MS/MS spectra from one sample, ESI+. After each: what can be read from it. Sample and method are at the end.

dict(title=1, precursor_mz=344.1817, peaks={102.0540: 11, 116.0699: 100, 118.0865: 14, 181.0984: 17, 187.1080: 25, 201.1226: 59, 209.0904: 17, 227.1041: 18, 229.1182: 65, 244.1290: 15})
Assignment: [M+H]+ of C15H25N3O6; a weak lead is Val-Glu-Pro, CC(C)C(N)C(=O)NC(CCC(=O)O)C(=O)N1CCCC1C(=O)O or something close to it. Likely class: Carboxylic acids and derivatives. (p = 0.61). Elutes at 34 s.
Chance of each structure for C15H25N3O6 [M+H]+: Val-Glu-Pro, CC(C)C(N)C(=O)NC(CCC(=O)O)C(=O)N1CCCC1C(=O)O 0.61; Glu-Val-Pro, CC(C)C(NC(=O)C(N)CCC(=O)O)C(=O)N1CCCC1C(=O)O 0.07; none of these 0.32
Peaks: 244.1290 = C10H18N3O4+ (C5H8O2 lost); 229.1182 = C10H17N2O4+ (C5H9NO2 lost); 227.1041 = C13H13N3O+•; 209.0904 = C10H13N2O3+ (C5H13NO3 lost); 201.1226 = C9H17N2O3+ (C6H9NO3 lost); 187.1080 = C8H15N2O3+ (C7H11NO3 lost); 118.0865 = C5H12NO2+; 116.0699 = C5H10NO2+; 102.0540 = C4H8NO2+

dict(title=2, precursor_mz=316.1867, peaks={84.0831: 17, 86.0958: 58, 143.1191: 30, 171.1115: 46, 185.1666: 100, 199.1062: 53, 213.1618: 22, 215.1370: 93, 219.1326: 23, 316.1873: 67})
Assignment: Ion formula probably C14H26N3O5+. (p = 0.66). Elutes at 35 s.
Peaks: 316.1873 = precursor; 219.1326 = C9H19N2O4+ (C5H7NO lost); 215.1370 = C10H19N2O3+ (C4H7NO2 lost); 199.1062 = C9H15N2O3+ (C5H11NO2 lost); 171.1115 = C8H15N2O2+ (C6H11NO3 lost); 86.0958 = C5H12N+

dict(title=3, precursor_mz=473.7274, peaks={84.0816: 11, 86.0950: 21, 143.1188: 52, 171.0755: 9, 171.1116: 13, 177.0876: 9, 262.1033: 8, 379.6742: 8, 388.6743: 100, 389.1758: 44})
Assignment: Low-mass fragments fit 86.0950 C5H12N+, 84.0816 C5H10N+. Elutes at 35 s.

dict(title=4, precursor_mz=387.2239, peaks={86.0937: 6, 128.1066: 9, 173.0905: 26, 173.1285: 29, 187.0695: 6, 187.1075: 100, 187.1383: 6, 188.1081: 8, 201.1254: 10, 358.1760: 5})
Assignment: Ion formula probably C22H31N2O4+. (p = 0.60). Elutes at 35 s.
Peaks: 201.1254 = C14H17O+ (C8H14N2O3 lost); 187.1075 = C8H15N2O3+; 187.0695 = C7H11N2O4+; 173.1285 = C8H17N2O2+; 173.0905 = C7H13N2O3+; 128.1066 = C7H14NO+

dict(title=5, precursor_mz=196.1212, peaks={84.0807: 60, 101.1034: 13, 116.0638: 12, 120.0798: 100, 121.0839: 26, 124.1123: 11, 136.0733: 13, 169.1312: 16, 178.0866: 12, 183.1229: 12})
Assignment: Low-mass fragments fit 124.1123 C8H14N+. Elutes at 36 s.

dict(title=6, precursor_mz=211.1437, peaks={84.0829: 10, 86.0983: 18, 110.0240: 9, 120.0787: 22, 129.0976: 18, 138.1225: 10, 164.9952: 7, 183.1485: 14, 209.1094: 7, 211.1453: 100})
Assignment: Likely formula C11H18N2O2 ([M+H]+, ion C11H19N2O2+). Elutes at 37 s.

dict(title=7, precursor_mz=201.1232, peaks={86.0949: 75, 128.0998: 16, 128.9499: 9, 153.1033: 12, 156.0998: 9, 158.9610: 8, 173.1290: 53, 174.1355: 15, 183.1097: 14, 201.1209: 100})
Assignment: Mass differences fit CO to 173.1290. Elutes at 39 s.

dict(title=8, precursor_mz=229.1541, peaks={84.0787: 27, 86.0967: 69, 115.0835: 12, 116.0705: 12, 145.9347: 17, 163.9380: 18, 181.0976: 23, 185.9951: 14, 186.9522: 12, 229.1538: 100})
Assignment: Likely formula C11H20N2O3 ([M+H]+, ion C11H21N2O3+). Elutes at 40 s.

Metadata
Species named by the depositors: Homo sapiens
MS platform: maXis
Sample: medium: brain heart infusion broth; material: culture supernatant; setting: aerobic; extract: SPE, 100% methanol elution; method: C18 reverse phase, positive ESI, maXis Impact HD
Data set: HMP cultures full set
